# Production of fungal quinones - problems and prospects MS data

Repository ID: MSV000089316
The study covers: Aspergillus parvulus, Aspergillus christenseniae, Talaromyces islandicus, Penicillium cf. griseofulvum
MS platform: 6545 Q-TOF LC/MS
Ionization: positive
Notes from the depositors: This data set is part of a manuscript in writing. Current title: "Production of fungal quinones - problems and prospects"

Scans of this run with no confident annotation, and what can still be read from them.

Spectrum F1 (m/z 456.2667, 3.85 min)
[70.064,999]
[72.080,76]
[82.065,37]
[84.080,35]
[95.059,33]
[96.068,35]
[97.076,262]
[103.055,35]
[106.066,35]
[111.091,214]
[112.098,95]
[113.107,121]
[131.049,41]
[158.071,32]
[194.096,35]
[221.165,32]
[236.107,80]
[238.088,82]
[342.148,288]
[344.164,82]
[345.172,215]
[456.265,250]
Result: Small ions: 113.107 C6H13N2+, 111.091 C6H11N2+, 97.076 C5H9N2+, 72.080 C4H10N+, 70.064 C4H8N+. Commonly read as 70.064 (proline immonium), though other structures fit. Ranked ion formulas (unconfirmed): C29H34N3O2+ 0.34.

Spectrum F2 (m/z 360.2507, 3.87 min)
[41.038,83] (C3H5+)
[42.033,55] (C2H4N+)
[44.049,32]
[55.053,43] (C4H7+)
[60.044,558] (C2H6NO+)
[70.030,40]
[70.064,74] (C4H8N+)
[72.080,977] (C4H10N+)
[86.096,999] (C5H12N+)
[87.055,146] (C3H7N2O+)
[91.053,51]
[94.065,45] (C6H8N+)
[96.080,21]
[98.976,21]
[107.087,20]
[114.091,326] (C6H12NO+)
[136.014,31]
[156.083,36]
[156.100,64]
[173.127,75] (C8H17N2O2+ loss of C9H17NO3)
[210.262,34]
[212.041,24]
Result: Likely formula C17H33N3O5 ([M+H]+, ion C17H34N3O5+). A better scan would help confirm this. Confidence 0.91.

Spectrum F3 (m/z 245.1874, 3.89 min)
[59.048,139] (C3H7O+ loss of C9H18N2O2)
[70.066,56] (C4H8N+ loss of C8H17NO3)
[84.081,102] (C5H10N+ loss of C7H15NO3)
[85.028,212] (C4H5O2+ loss of C8H20N2O)
[86.096,999] (C5H12N+ loss of C7H13NO3)
[100.074,21]
[105.069,47] (C8H9+ loss of C4H16N2O3)
[112.098,119]
[113.033,154]
[120.080,31]
[164.984,46]
[202.033,85]
[203.138,94] (C9H19N2O3+ loss of C3H6)
[215.065,342]
[215.121,24]
[217.145,21]
[228.158,202] (C12H22NO3+ loss of NH3)
[245.189,211]
Result: Likely formula C12H24N2O3 ([M+H]+, ion C12H25N2O3+). Class: Carboxylic acids and derivatives. Confidence 0.89.
Structure candidates for C12H24N2O3 [M+H]+, most likely first: Leucylleucine, CC(C)CC(N)C(=O)NC(CC(C)C)C(=O)O (0.26); H-Leu-Ile-OH, CCC(C)C(NC(=O)C(N)CC(C)C)C(=O)O (0.05); 2-(6-aminohexanoylamino)-4-methylpentanoic acid, CC(C)CC(NC(=O)CCCCCN)C(=O)O (0.03); something else (0.66)

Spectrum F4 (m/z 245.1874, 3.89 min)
[41.038,497] (C3H5+)
[42.032,360]
[43.054,999] (C3H7+)
[44.049,944] (C2H6N+)
[56.049,111] (C3H6N+ loss of C9H19NO3)
[70.065,334] (C4H8N+ loss of C8H17NO3)
[71.953,22]
[86.106,46]
[103.055,528] (C8H7+ loss of C4H18N2O3)
[115.054,322] (C9H7+ loss of C3H18N2O3)
[120.080,440] (C8H10N+ loss of C4H15NO3)
[127.053,449] (C10H7+ loss of C2H18N2O3)
[130.066,549]
[130.129,21]
[146.020,321]
[214.068,243]
Result: Best ion formula, uncertain: C12H25N2O3+. Confidence 0.75.

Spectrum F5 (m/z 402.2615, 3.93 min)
[72.080,593] (C4H10N+)
[86.096,696] (C5H12N+)
[102.055,66] (C4H8NO2+)
[118.085,101] (C5H12NO2+)
[120.080,77] (C8H10N+)
[129.066,55] (C5H9N2O2+)
[132.102,702] (C6H14NO2+)
[145.083,52]
[152.109,65]
[174.148,789] (C9H20NO2+)
[178.087,66] (C10H12NO2+)
[183.113,440] (C9H15N2O2+)
[197.128,122] (C10H17N2O2+)
[201.123,999] (C9H17N2O3+)
[215.140,200] (C10H19N2O3+ loss of C9H17NO3)
[225.124,109] (C11H17N2O3+ loss of C8H19NO3)
[229.119,379] (C10H17N2O4+ loss of C9H19NO2)
[243.136,98] (C16H19O2+ loss of C3H17N3O4)
[271.166,56] (C13H23N2O4+ loss of C6H13NO2)
[285.179,54] (C14H25N2O4+ loss of C5H11NO2)
[303.189,56] (C14H27N2O5+ loss of C5H9NO)
[356.197,62]
Result: Likely formula C19H35N3O6 ([M+H]+, ion C19H36N3O6+). Class: Polypeptides. A better scan would help confirm this. Confidence 0.88.

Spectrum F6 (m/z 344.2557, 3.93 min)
[44.048,25]
[67.053,40] (C5H7+)
[72.080,108] (C4H10N+)
[86.096,58] (C5H12N+)
[116.070,519] (C5H10NO2+)
[118.087,71]
[132.102,57] (C6H14NO2+)
[143.117,99] (C7H15N2O+)
[157.133,266] (C8H17N2O+ loss of C9H17NO3)
[159.092,24]
[160.133,761] (C8H18NO2+ loss of C9H16N2O2)
[170.056,39]
[171.113,417] (C8H15N2O2+ loss of C9H19NO2)
[174.148,999] (C9H20NO2+ loss of C8H14N2O2)
[185.127,305] (C9H17N2O2+ loss of C8H17NO2)
[201.103,26]
[213.160,80] (C11H21N2O2+ loss of C6H13NO2)
[229.098,73]
[245.186,143] (C12H25N2O3+ loss of C5H9NO)
[284.197,59]
[299.231,54] (C16H31N2O3+ loss of CH3NO)
[344.253,146] (C17H34N3O4+ precursor)
Result: Likely formula C17H33N3O4 ([M+H]+, ion C17H34N3O4+). Class: Polypeptides. A better scan would help confirm this. Confidence 0.92.

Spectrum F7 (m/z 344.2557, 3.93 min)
[44.049,513] (C2H6N+)
[55.054,108] (C4H7+)
[68.013,42] (C3H2NO+)
[69.070,36]
[70.064,225] (C4H8N+)
[72.080,999] (C4H10N+)
[86.096,942] (C5H12N+)
[110.072,75] (C5H8N3+)
[111.985,45]
[116.070,51] (C5H10NO2+)
[122.069,34]
[130.063,47]
[132.080,128] (C9H10N+)
[132.101,127] (C6H14NO2+)
[147.066,46]
[157.133,32]
[159.092,121] (C10H11N2+ loss of C7H23NO4)
[170.061,98]
[174.147,52] (C9H20NO2+ loss of C8H14N2O2)
[194.978,34]
[211.133,63] (C12H19O3+ loss of C5H15N3O)
[236.071,31]
Result: Tentatively Val-Leu-Ile, CCC(C)C(NC(=O)C(CC(C)C)NC(=O)C(N)C(C)C)C(=O)O or a related isomer (C17H33N3O4, [M+H]+). Class: Polypeptides. Confidence 0.50.

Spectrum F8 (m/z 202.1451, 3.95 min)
[41.038,67] (C3H5+ loss of C7H15NO3)
[43.053,500] (C3H7+ loss of C7H13NO3)
[44.020,35]
[44.049,100] (C2H6N+ loss of C8H14O3)
[71.049,113] (C4H7O+ loss of C6H13NO2)
[86.096,999] (C5H12N+ loss of C5H8O3)
[94.072,35]
[95.084,22]
[96.088,44]
[128.048,27]
[132.100,42]
[142.160,25]
Result: Tentatively C4:0 N-Acyl Leucine, CCCC(=O)NC(CC(C)C)C(=O)O or a related isomer (C10H19NO3, [M+H]+). Class: Carboxylic acids and derivatives. Confidence 0.58.
Structure candidates for C10H19NO3 [M+H]+, most likely first: C4:0 N-Acyl Leucine, CCCC(=O)NC(CC(C)C)C(=O)O (0.27); 4-methyl-2-(2-methylpropanoylamino)pentanoic acid, CC(C)CC(NC(=O)C(C)C)C(=O)O (in silico) (0.03); something else (0.70)

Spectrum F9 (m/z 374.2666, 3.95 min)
[44.049,21]
[55.053,83] (C4H7+)
[56.049,229] (C3H6N+)
[58.064,119] (C3H8N+)
[69.033,29]
[72.080,610] (C4H10N+)
[74.059,452] (C3H8NO+)
[84.044,123] (C4H6NO+)
[84.081,52] (C5H10N+)
[86.096,999] (C5H12N+)
[101.070,132] (C4H9N2O+)
[110.095,38]
[112.112,30]
[128.106,222] (C7H14NO+)
[129.102,24]
[132.100,162] (C6H14NO2+)
[135.055,20]
[138.090,52] (C8H12NO+)
[173.127,64] (C8H17N2O2+)
[173.986,21]
[208.976,26]
[255.055,25]
Result: Likely formula C18H35N3O5 ([M+H]+, ion C18H36N3O5+). Class: Polypeptides. A better scan would help confirm this. Confidence 0.85.

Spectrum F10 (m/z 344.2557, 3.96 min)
[72.080,55] (C4H10N+)
[86.097,83] (C5H12N+)
[116.070,89] (C5H10NO2+)
[132.101,131] (C6H14NO2+)
[143.117,203] (C7H15N2O+)
[157.134,22]
[160.133,138] (C8H18NO2+ loss of C9H16N2O2)
[171.113,210] (C8H15N2O2+ loss of C9H19NO2)
[174.149,999] (C9H20NO2+ loss of C8H14N2O2)
[175.151,36]
[229.098,25]
[245.185,24]
[284.197,29]
[344.255,79] (C17H34N3O4+ precursor)
Result: Best ion formula, uncertain: C17H34N3O4+. Confidence 0.51.

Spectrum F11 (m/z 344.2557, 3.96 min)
[44.049,202] (C2H6N+)
[55.053,31]
[72.080,800] (C4H10N+)
[86.096,899] (C5H12N+)
[87.099,37]
[118.086,23]
[132.101,747] (C6H14NO2+)
[138.053,35]
[139.041,28]
[143.117,999] (C7H15N2O+)
[157.134,110] (C8H17N2O+ loss of C9H17NO3)
[159.091,57] (C10H11N2+ loss of C7H23NO4)
[160.133,28]
[171.113,63] (C8H15N2O2+ loss of C9H19NO2)
[174.149,496] (C9H20NO2+ loss of C8H14N2O2)
[185.128,62] (C9H17N2O2+ loss of C8H17NO2)
[203.138,37]
[231.173,39]
[245.185,21]
[273.218,52] (C14H29N2O3+ loss of C3H5NO)
[309.085,23]
[327.141,28]
Result: Best ion formula, uncertain: C17H34N3O4+. Class: Carboxylic acids and derivatives. Confidence 0.60.

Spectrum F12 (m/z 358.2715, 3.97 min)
[44.049,163] (C2H6N+)
[55.054,35]
[72.080,224] (C4H10N+)
[82.065,41] (C5H8N+)
[86.096,999] (C5H12N+)
[144.082,24]
[148.100,33]
[289.107,21]
Result: Best ion formula, uncertain: C18H36N3O4+. Confidence 0.79.
Structure candidates for C18H35N3O4 [M+H]+, most likely first: Ile-Ile-Ile, CCC(C)C(N)C(=O)NC(C(=O)NC(C(=O)O)C(C)CC)C(C)CC (0.07); Leu-leu-leu, CC(C)CC(N)C(=O)NC(CC(C)C)C(=O)NC(CC(C)C)C(=O)O (0.07); COC(=O)C(CC(C)C)NC(=O)C(NC(=O)C(N)CC(C)C)C(C)C (in silico) (0.05); Leu-Ile-Ile, CCC(C)C(NC(=O)C(NC(=O)C(N)CC(C)C)C(C)CC)C(=O)O (0.03); something else (0.78)

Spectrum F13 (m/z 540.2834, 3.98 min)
[72.080,332] (C4H10N+)
[120.080,125] (C8H10N+)
[195.076,399] (C9H11N2O3+)
[199.145,43] (C10H19N2O2+)
[219.149,361] (C13H19N2O+)
[247.144,999] (C14H19N2O2+)
[249.124,68] (C13H17N2O3+)
[294.145,635] (C14H20N3O4+)
[301.190,25]
[346.213,217] (C19H28N3O3+ loss of C9H10N2O3)
[540.281,173] (C28H38N5O6+ precursor)
Result: Best ion formula, uncertain: C28H38N5O6+. Confidence 0.57.

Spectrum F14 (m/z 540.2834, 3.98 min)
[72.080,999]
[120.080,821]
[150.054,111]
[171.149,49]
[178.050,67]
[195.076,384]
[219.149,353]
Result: Small ions: 120.080 C8H10N+, 72.080 C4H10N+. Commonly read as 120.080 (phenylalanine immonium), though other structures fit.

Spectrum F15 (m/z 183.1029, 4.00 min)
[42.033,40]
[43.053,53]
[51.022,84] (C4H3+ loss of C6H12O3)
[55.017,367] (C3H3O+ loss of C7H12O2)
[55.054,270] (C4H7+ loss of C6H8O3)
[56.020,50]
[57.032,114] (C3H5O+ loss of C7H10O2)
[59.049,42] (C3H7O+ loss of C7H8O2)
[67.054,762] (C5H7+ loss of C5H8O3)
[69.033,160] (C4H5O+ loss of C6H10O2)
[69.069,58] (C5H9+ loss of C5H6O3)
[71.049,134] (C4H7O+ loss of C6H8O2)
[81.070,81] (C6H9+ loss of C4H6O3)
[91.054,407] (C7H7+ loss of C3H8O3)
[92.967,45]
[93.069,209] (C7H9+ loss of C3H6O3)
[95.085,999] (C7H11+ loss of C3H4O3)
[97.945,37]
[109.066,34]
[109.099,92]
[119.086,56] (C9H11+ loss of CH2O2 + H2O)
[120.953,82]
Result: Likely formula C10H14O3 ([M+H]+, ion C10H15O3+). Confidence 0.86.

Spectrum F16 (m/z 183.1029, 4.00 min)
[41.038,213] (C3H5+ loss of C7H10O3)
[43.060,34]
[55.017,236] (C3H3O+ loss of C7H12O2)
[55.053,999] (C4H7+ loss of C6H8O3)
[55.934,54]
[62.980,31]
[65.037,68] (C5H5+ loss of C5H10O3)
[67.054,412] (C5H7+ loss of C5H8O3)
[71.047,127]
[77.037,164]
[77.077,39]
[77.084,21]
[79.054,258] (C6H7+ loss of C4H8O3)
[80.061,112]
[91.053,197] (C7H7+ loss of C3H8O3)
[115.051,55]
[167.074,50]
Result: Likely formula C10H14O3 ([M+H]+, ion C10H15O3+). Confidence 0.83.

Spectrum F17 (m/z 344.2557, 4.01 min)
[86.096,97] (C5H12N+)
[116.070,29]
[132.103,37]
[143.117,91] (C7H15N2O+)
[160.133,119] (C8H18NO2+ loss of C9H16N2O2)
[171.114,281]
[174.149,999] (C9H20NO2+ loss of C8H14N2O2)
[185.128,27]
[273.218,24]
[283.097,44]
[297.101,24]
[344.254,89] (C17H34N3O4+ precursor)
Result: Best ion formula, uncertain: C17H34N3O4+. Confidence 0.51.

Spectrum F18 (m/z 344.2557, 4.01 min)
[44.049,94] (C2H6N+)
[72.080,484] (C4H10N+)
[86.059,24]
[86.096,611] (C5H12N+)
[100.074,76] (C5H10NO+)
[116.049,56] (C8H6N+)
[118.086,65] (C5H12NO2+)
[119.071,26]
[132.101,584] (C6H14NO2+)
[143.117,999] (C7H15N2O+)
[157.133,148] (C8H17N2O+ loss of C9H17NO3)
[160.133,118] (C8H18NO2+ loss of C9H16N2O2)
[171.113,27]
[174.091,31]
[174.149,459] (C9H20NO2+ loss of C8H14N2O2)
[185.130,49]
[185.165,52] (C10H21N2O+ loss of C7H13NO3)
[197.041,193]
[204.123,36]
[231.173,27]
[238.121,27]
[239.060,93]
Result: Best ion formula, uncertain: C17H34N3O4+. Confidence 0.60.

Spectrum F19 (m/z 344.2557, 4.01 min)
[44.049,297] (C2H6N+)
[55.054,50] (C4H7+)
[60.044,46] (C2H6NO+)
[72.080,999] (C4H10N+)
[83.060,27]
[86.096,681] (C5H12N+)
[96.080,59] (C6H10N+)
[111.042,23]
[132.101,39]
[159.118,32]
[205.092,22]
[234.077,23]
[309.012,26]
Result: Tentatively Val-Leu-Ile, CCC(C)C(NC(=O)C(CC(C)C)NC(=O)C(N)C(C)C)C(=O)O or a related isomer (C17H33N3O4, [M+H]+). Class: Polypeptides. Confidence 0.51.

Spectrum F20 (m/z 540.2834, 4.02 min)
[72.080,336] (C4H10N+)
[120.080,182] (C8H10N+)
[151.068,59]
[171.150,127] (C9H19N2O+)
[195.077,526] (C9H11N2O3+)
[199.144,48] (C10H19N2O2+)
[200.070,27]
[219.149,500] (C13H19N2O+)
[220.148,31]
[244.130,38]
[247.144,999] (C14H19N2O2+)
[248.149,40]
[249.123,189] (C13H17N2O3+)
[293.105,46] (C21H13N2+)
[294.145,896] (C14H20N3O4+)
[301.190,29]
[311.136,21]
[342.140,31]
[346.212,373] (C19H28N3O3+ loss of C9H10N2O3)
[393.210,47] (C19H29N4O5+ loss of C9H9NO)
[452.166,41]
[540.281,332] (C28H38N5O6+ precursor)
Result: Best ion formula, uncertain: C28H38N5O6+. Confidence 0.57.

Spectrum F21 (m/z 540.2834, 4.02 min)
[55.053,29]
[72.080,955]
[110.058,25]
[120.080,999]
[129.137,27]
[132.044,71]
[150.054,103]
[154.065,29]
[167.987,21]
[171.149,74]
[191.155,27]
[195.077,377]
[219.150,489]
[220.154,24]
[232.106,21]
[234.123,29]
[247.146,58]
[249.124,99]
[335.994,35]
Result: Small ions: 120.080 C8H10N+, 72.080 C4H10N+. Commonly read as 120.080 (phenylalanine immonium), though other structures fit.

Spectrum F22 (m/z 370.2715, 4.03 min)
[70.064,134] (C4H8N+)
[72.079,24] (C4H10N+)
[86.096,15] (C5H12N+)
[98.059,21] (C5H8NO+)
[118.085,8]
[120.080,7]
[160.133,9]
[169.134,74] (C9H17N2O+)
[174.147,8]
[183.149,69] (C10H19N2O+ loss of C9H17NO3)
[197.129,94] (C10H17N2O2+ loss of C9H19NO2)
[211.144,162] (C11H19N2O2+ loss of C8H17NO2)
[215.138,21] (C10H19N2O3+ loss of C9H17NO)
[229.153,15] (C11H21N2O3+ loss of C8H15NO)
[256.050,7]
[257.085,12]
[257.186,249] (C13H25N2O3+ loss of C6H11NO)
[271.200,283] (C14H27N2O3+ loss of C5H9NO)
[310.212,13] (C16H28N3O3+ loss of C3H8O)
[311.217,10]
[336.962,7]
[370.269,999] (C19H36N3O4+ precursor)
Result: Likely formula C19H35N3O4 ([M+H]+, ion C19H36N3O4+). A better scan would help confirm this. Confidence 0.92.
